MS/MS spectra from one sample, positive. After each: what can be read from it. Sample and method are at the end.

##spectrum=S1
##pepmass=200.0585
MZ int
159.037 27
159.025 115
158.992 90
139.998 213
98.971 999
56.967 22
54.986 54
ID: Reads as calcium adduct ion (CaC7H14NO3+). Retention 0.1 min.

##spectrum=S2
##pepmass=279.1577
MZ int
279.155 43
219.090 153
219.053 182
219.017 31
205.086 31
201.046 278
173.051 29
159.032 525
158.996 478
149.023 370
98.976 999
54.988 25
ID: Reads as calcium adduct ion (CaC10H27N2O4+). Retention 0.2 min.

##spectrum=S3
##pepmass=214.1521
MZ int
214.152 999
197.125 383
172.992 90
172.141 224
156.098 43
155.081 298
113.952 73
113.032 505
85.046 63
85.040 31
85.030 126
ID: Mass differences fit NH3 to 197.125, C2H2O to 172.141. Retention 0.1 min.

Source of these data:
Species named by the depositors: Homo sapiens
Study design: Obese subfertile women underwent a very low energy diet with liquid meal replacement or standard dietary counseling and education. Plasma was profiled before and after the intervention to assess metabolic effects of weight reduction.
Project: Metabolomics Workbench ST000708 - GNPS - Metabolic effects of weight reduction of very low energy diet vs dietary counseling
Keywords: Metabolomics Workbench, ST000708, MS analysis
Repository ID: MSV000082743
